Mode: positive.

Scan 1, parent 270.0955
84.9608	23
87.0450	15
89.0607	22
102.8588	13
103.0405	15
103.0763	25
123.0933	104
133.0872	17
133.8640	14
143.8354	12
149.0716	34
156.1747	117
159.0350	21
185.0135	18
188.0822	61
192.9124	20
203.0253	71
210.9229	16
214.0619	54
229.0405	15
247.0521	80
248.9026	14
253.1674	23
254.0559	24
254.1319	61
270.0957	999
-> By mass alone: 103.0763 C5H11O2+, 89.0607 C4H9O2+, 87.0450 C4H7O2+. Eluted at 95 s.

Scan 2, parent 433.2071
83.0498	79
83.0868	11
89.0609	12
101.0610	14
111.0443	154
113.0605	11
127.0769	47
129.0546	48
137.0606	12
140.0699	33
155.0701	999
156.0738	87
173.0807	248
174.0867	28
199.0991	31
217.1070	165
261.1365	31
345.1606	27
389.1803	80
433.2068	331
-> [M+H]+ of C20H32O10; best candidate, uncertain: 1,4,7,14,17,20-hexaoxacyclohexacosane-8,13,21,26-tetrone, O=C1CCCCC(=O)OCCOCCOC(=O)CCCCC(=O)OCCOCCO1. Class: Carboxylic acids and derivatives. Eluted at 87 s.
Ranked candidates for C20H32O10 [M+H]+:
  1,4,7,14,17,20-hexaoxacyclohexacosane-8,13,21,26-tetrone, O=C1CCCCC(=O)OCCOCCOC(=O)CCCCC(=O)OCCOCCO1, p=67%
  other, p=33%
Peak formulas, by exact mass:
  83.0498: C5H7O+
  111.0443: C6H7O2+
  129.0546: C6H9O3+
  173.0807: C8H13O4+
  217.1070: C10H17O5+
  389.1803: C18H29O9+
  433.2068: precursor

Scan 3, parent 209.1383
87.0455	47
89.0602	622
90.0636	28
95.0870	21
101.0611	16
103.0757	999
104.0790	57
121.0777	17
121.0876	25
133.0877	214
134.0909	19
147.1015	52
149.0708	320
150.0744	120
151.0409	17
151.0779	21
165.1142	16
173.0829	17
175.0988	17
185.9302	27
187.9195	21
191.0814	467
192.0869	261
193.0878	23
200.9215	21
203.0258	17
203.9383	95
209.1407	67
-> Tentatively COCCOCCOCCOCCO or a related isomer (C9H20O5, [M+H]+). Class: Organooxygen compounds. Eluted at 94 s.
Ranked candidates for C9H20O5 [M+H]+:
  COCCOCCOCCOCCO, p=34%
  other, p=66%
Peak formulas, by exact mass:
  89.0602: C4H9O2+
  103.0757: C5H11O2+
  147.1015: C7H15O3+
  209.1407: precursor

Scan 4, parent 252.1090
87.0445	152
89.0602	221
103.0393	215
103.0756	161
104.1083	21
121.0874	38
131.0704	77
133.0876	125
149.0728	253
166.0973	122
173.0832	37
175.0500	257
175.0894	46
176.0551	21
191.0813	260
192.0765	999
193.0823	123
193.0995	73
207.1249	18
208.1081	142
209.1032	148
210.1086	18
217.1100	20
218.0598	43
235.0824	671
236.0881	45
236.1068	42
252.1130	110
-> Ion C10H14N5O3+, likely [M+H]+ of C10H13N5O3; structure open. Eluted at 81 s.
Peak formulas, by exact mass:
  87.0445: C4H7O2+
  89.0602: C4H9O2+
  103.0393: C4H7O3+
  103.0756: C5H11O2+
  131.0704: C6H11O3+
  166.0973: C8H12N3O+
  175.0500: C9H7N2O2+
  192.0765: C9H10N3O2+
  209.1032: C9H13N4O2+
  235.0824: C10H11N4O3+

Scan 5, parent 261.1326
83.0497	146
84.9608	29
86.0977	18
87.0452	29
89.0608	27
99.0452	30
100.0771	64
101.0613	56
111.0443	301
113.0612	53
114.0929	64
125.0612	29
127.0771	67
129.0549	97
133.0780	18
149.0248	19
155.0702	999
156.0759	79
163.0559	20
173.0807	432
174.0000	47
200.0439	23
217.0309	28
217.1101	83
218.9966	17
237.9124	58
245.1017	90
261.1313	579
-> Probably not a sample metabolite as such: magnesium adduct ion, MgC12H19N3O2+. Eluted at 91 s.

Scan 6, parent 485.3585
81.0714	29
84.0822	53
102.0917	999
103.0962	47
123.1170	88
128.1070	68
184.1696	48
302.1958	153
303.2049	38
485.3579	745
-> Likely CC1(C)CC(OC(=O)CCC(=O)OC2CC(C)(C)N(CCO)C(C)(C)C2)CC(C)(C)N1CCO (C26H48N2O6, [M+H]+). Class: Piperidines. Eluted at 97 s.
Ranked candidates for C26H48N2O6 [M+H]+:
  CC1(C)CC(OC(=O)CCC(=O)OC2CC(C)(C)N(CCO)C(C)(C)C2)CC(C)(C)N1CCO, p=72%
  CCON1C(C)(C)CC(OC(=O)CCC(=O)OC2CC(C)(C)N(OCC)C(C)(C)C2)CC1(C)C, p=4%
  other, p=24%
Peak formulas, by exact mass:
  102.0917: C5H12NO+
  123.1170: C9H15+
  128.1070: C7H14NO+
  184.1696: C11H22NO+ (*C1CC(C)(C)N(CCO)C(C)(C)C1)
  302.1958: C15H28NO5+ (*OC(=O)CCC(=O)OC1CC(C)(C)N(CCO)C(C)(C)C1)
  485.3579: precursor

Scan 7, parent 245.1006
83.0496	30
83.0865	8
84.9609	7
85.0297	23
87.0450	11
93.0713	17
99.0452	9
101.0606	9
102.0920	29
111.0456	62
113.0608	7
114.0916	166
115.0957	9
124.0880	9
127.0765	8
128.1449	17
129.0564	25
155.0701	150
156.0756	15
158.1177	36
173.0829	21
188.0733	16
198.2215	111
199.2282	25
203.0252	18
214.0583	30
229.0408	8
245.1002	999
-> Best ion formula, uncertain: C10H14N4NaO2+. A better scan would help confirm this. Eluted at 95 s.
Peak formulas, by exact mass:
  83.0496: C5H7O+
  83.0865: C6H11+
  87.0450: C4H7O2+
  99.0452: C5H7O2+
  101.0606: C5H9O2+
  102.0920: C5H12NO+
  113.0608: C6H9O2+
  114.0916: C6H12NO+
  124.0880: C6H10N3+
  127.0765: C7H11O2+
  173.0829: C9H9N4+
  214.0583: C9H9N3NaO2+
  245.1002: precursor

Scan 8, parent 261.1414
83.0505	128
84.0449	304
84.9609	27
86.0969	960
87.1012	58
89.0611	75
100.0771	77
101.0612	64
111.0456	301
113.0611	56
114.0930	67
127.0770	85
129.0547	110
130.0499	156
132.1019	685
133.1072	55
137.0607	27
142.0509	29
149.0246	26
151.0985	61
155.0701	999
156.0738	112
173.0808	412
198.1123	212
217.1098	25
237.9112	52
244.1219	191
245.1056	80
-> By mass alone: 86.0969 C5H12N+. Eluted at 80 s.

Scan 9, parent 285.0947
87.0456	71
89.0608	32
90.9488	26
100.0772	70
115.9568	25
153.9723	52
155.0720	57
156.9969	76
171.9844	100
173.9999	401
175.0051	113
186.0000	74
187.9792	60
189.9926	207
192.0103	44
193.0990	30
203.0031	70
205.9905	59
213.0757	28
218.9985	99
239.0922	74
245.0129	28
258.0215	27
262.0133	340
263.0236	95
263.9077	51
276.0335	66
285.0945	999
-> Best ion formula, uncertain: C11H18NaO7+. This ion alone may not settle the call. Eluted at 93 s.

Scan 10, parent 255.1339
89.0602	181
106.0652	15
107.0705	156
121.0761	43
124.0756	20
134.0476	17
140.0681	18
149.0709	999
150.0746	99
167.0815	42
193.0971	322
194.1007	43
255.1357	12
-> Tentatively Cc1ccc(NC(=O)OCCOCCO)cc1N or a related isomer (C12H18N2O4, [M+H]+). Class: Benzene and substituted derivatives. Eluted at 91 s.
Ranked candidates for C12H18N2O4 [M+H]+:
  Cc1ccc(NC(=O)OCCOCCO)cc1N, p=39%
  Cc1ccc(N)cc1NC(=O)OCCOCCO, p=21%
  Cc1c(N)cccc1NC(=O)OCCOCCO, p=15%
  other, p=25%
Peak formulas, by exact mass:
  89.0602: C4H9O2+
  107.0705: C4H11O3+
  121.0761: C7H9N2+
  149.0709: C8H9N2O+
  167.0815: C8H11N2O2+
  193.0971: C10H13N2O2+
  255.1357: precursor

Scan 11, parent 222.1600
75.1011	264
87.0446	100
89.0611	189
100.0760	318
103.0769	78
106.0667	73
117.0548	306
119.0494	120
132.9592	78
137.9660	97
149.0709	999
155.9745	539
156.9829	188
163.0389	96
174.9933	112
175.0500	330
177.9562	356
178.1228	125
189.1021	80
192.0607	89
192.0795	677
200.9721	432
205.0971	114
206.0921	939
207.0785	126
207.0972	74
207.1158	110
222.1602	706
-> Ion C12H20N3O+, likely [M+H]+ of C12H19N3O; structure open. Some main peaks are unassigned, so the spectrum may be mixed. Eluted at 89 s.

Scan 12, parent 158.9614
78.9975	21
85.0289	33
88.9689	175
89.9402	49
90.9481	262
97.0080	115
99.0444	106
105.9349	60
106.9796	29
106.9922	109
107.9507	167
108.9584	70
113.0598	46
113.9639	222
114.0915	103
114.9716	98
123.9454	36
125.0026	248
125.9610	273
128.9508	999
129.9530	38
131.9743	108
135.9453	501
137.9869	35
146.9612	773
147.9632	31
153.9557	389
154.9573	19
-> Reads as inorganic or metal-containing ion. Eluted at 92 s.

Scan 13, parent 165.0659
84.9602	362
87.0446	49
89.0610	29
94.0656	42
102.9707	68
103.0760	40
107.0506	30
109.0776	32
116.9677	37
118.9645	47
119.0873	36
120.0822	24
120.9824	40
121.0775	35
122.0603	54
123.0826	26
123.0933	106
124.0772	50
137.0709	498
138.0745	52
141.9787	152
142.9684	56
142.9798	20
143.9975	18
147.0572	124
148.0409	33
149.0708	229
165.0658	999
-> Best ion formula, uncertain: C8H9N2O2+. Eluted at 87 s.

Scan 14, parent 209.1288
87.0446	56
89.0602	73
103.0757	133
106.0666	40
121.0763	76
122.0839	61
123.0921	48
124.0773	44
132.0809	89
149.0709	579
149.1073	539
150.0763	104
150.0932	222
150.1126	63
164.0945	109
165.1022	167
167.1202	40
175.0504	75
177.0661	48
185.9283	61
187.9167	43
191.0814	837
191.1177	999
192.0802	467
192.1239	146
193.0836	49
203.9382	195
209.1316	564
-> Precursor loses H2O to 191.1177, C2H4O2 to 149.1073. By mass alone: 149.1073 C9H13N2+, 132.0809 C9H10N+, 121.0763 C7H9N2+, 103.0757 C5H11O2+, 89.0602 C4H9O2+, 87.0446 C4H7O2+. Eluted at 82 s.

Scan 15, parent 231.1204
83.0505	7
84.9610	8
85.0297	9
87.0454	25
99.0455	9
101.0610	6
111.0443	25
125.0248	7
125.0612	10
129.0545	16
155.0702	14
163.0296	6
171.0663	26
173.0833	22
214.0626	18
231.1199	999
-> Best ion formula, uncertain: C9H20NaO5+. A better scan would help confirm this. Eluted at 89 s.

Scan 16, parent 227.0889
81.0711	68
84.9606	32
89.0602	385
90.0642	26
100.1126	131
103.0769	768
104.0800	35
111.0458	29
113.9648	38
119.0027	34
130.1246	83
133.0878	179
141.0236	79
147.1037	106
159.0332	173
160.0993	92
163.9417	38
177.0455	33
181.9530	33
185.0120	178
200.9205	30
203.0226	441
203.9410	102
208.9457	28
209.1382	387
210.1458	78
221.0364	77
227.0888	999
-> Reads as inorganic or metal-containing ion. A better scan would help confirm this. Eluted at 90 s.

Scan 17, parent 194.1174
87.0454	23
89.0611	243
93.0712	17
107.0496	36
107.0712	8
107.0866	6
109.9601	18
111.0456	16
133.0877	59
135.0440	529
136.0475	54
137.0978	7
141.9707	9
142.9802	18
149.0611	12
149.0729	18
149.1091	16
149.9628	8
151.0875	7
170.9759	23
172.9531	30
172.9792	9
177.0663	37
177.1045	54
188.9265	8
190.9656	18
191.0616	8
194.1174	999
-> The ion is C11H16NO2+. A better scan would help confirm this. Eluted at 97 s.
Peak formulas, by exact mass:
  107.0496: C7H7O+
  135.0440: C8H7O2+
  194.1174: precursor

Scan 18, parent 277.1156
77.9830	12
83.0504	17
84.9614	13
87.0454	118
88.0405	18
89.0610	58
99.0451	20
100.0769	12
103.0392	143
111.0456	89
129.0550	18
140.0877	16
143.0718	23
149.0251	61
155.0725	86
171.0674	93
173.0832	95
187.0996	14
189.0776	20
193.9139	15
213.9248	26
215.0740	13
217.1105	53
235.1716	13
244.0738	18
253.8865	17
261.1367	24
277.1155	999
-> Best ion formula, uncertain: C12H18N2NaO4+. Eluted at 97 s.

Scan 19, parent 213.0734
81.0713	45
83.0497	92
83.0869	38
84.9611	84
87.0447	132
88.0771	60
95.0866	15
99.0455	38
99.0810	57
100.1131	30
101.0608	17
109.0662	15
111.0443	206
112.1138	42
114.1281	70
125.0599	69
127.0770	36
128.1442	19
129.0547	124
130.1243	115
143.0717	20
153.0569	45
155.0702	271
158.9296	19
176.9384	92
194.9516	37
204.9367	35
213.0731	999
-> Best ion formula, uncertain: C8H14NaO5+. The call may need more than this one scan. Eluted at 95 s.
Peak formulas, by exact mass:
  83.0497: C5H7O+
  87.0447: C4H7O2+
  95.0866: C7H11+
  99.0810: C6H11O+
  101.0608: C5H9O2+
  111.0443: C6H7O2+
  125.0599: C7H9O2+
  129.0547: C6H9O3+
  213.0731: precursor

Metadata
Source: Homo sapiens
Mass spectrometer: Q Exactive
Study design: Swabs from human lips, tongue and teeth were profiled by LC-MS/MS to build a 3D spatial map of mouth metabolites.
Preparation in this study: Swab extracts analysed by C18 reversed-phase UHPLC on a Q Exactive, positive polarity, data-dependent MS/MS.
Material: mouth swab
Method: C18 RP-UHPLC, Q Exactive, positive mode
Title: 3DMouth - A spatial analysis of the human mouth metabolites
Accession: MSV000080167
